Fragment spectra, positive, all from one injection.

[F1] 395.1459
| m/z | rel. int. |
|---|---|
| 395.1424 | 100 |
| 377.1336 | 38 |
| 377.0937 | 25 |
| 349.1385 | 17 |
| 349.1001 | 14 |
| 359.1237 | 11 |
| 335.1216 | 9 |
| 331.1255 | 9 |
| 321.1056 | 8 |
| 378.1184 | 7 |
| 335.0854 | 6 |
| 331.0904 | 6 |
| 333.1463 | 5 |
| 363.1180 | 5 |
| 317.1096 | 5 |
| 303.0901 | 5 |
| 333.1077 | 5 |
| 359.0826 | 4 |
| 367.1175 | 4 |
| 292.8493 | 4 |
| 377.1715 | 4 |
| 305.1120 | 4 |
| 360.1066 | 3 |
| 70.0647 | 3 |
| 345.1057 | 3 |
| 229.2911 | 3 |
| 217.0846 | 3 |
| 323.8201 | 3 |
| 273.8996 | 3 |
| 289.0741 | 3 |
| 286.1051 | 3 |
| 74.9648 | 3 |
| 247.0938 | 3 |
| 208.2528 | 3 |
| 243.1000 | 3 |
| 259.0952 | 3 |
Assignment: Likely metal adduct ion. Eluted at 1.6 min.

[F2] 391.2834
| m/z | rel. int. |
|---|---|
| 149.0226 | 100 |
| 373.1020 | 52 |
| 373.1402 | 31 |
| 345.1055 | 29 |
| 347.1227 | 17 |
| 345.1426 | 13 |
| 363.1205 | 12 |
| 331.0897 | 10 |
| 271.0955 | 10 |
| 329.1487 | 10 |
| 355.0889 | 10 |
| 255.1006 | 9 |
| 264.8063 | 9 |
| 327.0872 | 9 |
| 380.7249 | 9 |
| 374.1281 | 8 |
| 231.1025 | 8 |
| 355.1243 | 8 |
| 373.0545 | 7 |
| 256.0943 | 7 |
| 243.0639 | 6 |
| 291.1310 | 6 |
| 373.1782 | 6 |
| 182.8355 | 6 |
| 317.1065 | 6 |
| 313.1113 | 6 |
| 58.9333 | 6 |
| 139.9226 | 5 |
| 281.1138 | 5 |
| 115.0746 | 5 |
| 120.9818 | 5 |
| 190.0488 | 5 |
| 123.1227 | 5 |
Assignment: Likely formula C24H38O4 ([M+H]+, ion C24H39O4+). Eluted at 1.6 min.

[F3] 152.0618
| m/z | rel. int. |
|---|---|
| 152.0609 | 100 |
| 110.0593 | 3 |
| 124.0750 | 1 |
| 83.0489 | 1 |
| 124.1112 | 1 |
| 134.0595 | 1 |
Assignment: No annotation. Eluted at 1.4 min.

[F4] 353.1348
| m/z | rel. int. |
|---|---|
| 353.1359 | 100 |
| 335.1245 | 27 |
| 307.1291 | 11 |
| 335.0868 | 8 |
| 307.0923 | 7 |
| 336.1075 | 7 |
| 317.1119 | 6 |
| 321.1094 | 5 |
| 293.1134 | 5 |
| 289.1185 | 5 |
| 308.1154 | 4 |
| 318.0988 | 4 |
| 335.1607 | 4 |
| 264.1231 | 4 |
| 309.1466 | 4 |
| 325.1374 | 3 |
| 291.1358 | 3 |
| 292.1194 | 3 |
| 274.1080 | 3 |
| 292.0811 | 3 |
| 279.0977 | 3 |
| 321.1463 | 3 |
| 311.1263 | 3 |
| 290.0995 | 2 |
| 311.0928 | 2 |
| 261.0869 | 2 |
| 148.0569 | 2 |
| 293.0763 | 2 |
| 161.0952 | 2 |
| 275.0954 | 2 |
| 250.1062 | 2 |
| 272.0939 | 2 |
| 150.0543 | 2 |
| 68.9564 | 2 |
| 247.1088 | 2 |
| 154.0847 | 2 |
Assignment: Mass differences fit NH3 to 336.1075, H2O to 335.1245, CH2O2 to 307.1291, C2H6O to 307.0923. Eluted at 1.5 min.

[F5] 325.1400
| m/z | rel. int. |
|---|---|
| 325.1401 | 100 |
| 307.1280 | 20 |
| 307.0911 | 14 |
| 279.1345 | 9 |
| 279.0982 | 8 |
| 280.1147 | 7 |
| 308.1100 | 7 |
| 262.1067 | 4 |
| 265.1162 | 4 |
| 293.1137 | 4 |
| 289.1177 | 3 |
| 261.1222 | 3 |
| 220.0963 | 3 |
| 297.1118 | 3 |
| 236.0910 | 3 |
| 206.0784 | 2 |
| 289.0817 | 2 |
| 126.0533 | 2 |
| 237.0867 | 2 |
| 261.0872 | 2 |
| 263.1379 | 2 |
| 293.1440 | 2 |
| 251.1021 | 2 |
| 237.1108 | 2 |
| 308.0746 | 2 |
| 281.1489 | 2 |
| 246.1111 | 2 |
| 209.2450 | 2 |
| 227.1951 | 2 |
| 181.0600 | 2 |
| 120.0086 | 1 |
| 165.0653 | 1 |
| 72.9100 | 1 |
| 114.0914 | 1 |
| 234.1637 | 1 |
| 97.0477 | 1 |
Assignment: Mass differences fit H2O to 307.1280, CH4O to 293.1137, CH2O2 to 279.1345, C2H6O to 279.0982. Low-mass fragments fit 114.0914 C6H12NO+. Eluted at 1.4 min.

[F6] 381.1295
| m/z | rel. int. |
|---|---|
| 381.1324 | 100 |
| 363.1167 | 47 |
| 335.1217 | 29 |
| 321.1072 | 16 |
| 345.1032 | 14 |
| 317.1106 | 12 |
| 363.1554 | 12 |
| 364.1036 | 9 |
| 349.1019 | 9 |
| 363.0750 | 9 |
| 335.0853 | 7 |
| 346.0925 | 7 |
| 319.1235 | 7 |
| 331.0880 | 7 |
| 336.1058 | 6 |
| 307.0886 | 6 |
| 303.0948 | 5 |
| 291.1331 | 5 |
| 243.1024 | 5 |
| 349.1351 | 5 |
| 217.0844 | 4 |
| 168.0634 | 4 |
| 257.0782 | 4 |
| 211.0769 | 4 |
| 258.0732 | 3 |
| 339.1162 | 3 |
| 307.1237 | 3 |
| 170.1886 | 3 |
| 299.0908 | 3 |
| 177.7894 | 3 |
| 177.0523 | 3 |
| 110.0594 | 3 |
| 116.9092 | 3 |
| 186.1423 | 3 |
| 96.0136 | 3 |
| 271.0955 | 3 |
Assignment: Likely metal adduct ion. Eluted at 1.4 min.

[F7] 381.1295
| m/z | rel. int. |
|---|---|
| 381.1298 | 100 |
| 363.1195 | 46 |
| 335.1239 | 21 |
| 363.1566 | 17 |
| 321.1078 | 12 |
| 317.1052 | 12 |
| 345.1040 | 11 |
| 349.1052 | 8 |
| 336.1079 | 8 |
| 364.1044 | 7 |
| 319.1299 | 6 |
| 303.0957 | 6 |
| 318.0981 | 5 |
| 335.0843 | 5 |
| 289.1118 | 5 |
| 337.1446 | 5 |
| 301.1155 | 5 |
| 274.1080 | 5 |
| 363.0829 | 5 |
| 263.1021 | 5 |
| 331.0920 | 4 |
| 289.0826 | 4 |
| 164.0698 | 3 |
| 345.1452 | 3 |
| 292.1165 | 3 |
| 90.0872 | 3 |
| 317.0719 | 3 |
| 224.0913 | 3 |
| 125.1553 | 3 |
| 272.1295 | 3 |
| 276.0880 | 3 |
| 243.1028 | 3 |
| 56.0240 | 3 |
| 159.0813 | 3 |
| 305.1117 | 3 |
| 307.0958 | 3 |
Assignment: Likely metal adduct ion. Eluted at 1.4 min.

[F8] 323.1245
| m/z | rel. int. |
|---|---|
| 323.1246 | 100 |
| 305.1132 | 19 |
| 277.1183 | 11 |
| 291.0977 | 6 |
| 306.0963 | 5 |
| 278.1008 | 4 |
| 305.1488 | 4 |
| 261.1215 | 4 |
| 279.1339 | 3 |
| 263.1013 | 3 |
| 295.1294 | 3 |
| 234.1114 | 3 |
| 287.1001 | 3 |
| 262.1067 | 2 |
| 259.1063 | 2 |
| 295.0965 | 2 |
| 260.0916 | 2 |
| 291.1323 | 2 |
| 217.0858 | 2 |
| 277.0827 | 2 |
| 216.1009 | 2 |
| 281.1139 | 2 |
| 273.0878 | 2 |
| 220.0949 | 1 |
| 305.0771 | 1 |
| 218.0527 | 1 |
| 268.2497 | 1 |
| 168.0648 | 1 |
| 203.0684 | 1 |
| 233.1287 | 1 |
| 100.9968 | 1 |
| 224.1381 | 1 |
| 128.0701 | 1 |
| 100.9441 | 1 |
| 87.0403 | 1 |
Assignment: Ranked ion formulas (unconfirmed): C15H19N2O6+ (score 0.47, explains 72%). Mass differences fit NH3 to 306.0963, H2O to 305.1132, CH4O to 291.0977, CH2O2 to 277.1183. Low-mass fragments fit 168.0648 C8H10NO3+, 128.0701 C6H10NO2+. Eluted at 1.4 min.

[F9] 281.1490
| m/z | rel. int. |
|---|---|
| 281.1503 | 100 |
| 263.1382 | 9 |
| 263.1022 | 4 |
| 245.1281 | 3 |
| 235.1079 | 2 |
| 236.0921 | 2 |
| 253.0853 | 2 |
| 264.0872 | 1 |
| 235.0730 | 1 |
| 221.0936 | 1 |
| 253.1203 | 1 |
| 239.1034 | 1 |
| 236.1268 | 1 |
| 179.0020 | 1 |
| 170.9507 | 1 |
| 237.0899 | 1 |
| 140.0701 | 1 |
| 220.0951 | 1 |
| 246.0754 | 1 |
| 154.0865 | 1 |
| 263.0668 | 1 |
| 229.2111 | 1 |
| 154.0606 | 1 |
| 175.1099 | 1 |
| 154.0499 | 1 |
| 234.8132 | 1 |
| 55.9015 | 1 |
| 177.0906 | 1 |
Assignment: Mass differences fit H2O to 263.1382, 2 H2O to 245.1281, C2H6O to 235.1079. Low-mass fragments fit 140.0701 C7H10NO2+. Eluted at 1.6 min.

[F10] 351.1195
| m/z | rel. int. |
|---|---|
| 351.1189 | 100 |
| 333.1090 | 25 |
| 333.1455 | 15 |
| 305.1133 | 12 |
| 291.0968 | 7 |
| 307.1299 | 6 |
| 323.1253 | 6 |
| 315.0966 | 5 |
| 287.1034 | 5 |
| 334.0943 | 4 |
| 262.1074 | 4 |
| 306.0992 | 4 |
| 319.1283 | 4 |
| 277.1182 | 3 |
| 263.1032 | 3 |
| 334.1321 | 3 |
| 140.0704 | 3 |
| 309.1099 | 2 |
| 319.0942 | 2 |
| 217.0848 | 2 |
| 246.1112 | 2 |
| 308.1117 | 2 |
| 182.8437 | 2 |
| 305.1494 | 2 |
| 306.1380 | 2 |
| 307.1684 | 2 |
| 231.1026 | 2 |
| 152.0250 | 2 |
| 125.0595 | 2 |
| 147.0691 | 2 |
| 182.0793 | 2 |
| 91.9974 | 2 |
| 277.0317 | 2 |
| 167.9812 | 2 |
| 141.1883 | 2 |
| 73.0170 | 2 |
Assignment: Mass differences fit H2O to 333.1090, CO2 to 307.1299, CH2O2 to 305.1133, C2H4O2 to 291.0968. Low-mass fragments fit 140.0704 C7H10NO2+, 125.0595 C7H9O2+. Eluted at 1.6 min.

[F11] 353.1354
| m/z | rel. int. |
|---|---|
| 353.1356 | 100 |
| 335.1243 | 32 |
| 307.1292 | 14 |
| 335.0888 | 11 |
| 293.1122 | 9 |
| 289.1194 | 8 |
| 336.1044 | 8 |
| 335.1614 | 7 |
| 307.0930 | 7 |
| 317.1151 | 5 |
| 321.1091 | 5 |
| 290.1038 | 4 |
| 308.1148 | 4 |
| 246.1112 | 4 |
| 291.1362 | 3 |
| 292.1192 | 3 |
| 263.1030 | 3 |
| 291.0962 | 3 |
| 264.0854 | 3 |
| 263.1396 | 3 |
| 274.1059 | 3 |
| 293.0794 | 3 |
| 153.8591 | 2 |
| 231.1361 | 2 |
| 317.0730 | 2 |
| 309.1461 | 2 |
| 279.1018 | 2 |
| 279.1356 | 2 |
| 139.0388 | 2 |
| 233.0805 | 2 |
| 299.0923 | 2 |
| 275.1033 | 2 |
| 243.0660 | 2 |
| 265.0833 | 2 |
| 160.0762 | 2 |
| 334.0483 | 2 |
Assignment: Mass differences fit H2O to 335.1243, CH2O2 to 307.1292, C2H6O to 307.0930, CH2O2 + H2O to 289.1194. Low-mass fragments fit 139.0388 C7H7O3+. Eluted at 1.5 min.

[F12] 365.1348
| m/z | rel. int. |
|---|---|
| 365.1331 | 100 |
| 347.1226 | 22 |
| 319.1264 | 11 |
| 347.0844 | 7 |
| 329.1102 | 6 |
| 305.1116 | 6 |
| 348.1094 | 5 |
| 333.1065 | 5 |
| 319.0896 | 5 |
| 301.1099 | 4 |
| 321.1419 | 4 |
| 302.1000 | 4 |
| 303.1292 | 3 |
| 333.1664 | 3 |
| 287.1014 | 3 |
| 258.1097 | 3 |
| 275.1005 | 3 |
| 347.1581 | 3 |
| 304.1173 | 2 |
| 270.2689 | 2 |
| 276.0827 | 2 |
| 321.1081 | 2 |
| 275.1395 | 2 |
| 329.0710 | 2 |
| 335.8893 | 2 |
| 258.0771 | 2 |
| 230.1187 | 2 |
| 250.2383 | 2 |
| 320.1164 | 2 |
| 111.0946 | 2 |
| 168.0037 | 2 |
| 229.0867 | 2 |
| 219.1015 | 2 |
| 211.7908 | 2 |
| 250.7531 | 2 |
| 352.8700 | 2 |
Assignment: Likely metal adduct ion. Eluted at 1.4 min.

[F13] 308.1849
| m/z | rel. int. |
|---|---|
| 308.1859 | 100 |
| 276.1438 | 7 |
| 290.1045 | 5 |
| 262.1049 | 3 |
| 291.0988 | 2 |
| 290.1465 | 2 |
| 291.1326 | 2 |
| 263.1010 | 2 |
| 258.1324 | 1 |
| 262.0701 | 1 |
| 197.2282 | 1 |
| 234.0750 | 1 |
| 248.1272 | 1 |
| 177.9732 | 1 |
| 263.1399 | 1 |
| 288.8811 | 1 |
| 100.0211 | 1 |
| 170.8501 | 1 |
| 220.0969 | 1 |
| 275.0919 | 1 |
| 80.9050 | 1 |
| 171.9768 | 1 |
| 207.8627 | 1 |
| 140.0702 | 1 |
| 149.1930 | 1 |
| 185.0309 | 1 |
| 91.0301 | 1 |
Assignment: Likely calcium adduct ion: CaC12H29N4ONa+. Eluted at 1.5 min.

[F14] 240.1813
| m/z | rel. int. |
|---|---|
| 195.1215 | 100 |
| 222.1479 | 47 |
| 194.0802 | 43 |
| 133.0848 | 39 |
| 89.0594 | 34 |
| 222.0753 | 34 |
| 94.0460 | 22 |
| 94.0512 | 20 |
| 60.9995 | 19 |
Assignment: Ion formula probably C10H26NO5+. A better scan would help confirm this. Eluted at 1.7 min.

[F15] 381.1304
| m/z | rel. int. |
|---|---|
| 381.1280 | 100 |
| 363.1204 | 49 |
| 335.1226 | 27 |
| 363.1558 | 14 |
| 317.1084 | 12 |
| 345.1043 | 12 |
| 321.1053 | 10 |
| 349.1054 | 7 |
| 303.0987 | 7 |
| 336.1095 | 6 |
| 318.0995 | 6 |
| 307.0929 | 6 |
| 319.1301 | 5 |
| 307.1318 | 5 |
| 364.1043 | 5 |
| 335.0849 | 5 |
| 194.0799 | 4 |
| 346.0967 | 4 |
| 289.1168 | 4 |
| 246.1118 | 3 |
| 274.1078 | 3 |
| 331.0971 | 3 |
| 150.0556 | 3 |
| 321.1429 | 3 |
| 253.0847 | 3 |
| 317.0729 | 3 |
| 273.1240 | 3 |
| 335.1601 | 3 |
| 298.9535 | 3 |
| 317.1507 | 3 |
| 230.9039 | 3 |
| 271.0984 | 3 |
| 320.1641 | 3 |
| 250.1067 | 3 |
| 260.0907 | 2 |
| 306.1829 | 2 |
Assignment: Ion formula probably C20H22NaO6+. A better scan would help confirm this. Eluted at 1.6 min.

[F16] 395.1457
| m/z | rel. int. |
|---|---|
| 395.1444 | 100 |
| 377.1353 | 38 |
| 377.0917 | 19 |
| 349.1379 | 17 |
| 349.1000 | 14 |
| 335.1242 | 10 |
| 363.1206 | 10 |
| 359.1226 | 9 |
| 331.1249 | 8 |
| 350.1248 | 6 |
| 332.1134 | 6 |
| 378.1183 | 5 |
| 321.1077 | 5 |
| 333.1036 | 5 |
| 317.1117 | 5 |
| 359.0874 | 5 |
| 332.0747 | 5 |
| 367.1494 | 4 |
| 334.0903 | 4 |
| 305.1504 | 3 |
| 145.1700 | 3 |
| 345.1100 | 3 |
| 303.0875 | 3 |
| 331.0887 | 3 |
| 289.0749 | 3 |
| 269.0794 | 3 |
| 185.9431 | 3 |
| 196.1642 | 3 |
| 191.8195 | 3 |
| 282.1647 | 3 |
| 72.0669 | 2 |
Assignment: Likely metal adduct ion. Eluted at 1.6 min.

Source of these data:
Source given for the study: environmental samples
Acquired on: Q Exactive
Study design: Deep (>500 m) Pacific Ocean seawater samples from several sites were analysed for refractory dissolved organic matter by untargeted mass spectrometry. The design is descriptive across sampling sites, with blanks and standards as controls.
Material: deep seawater dissolved organic matter
Setting: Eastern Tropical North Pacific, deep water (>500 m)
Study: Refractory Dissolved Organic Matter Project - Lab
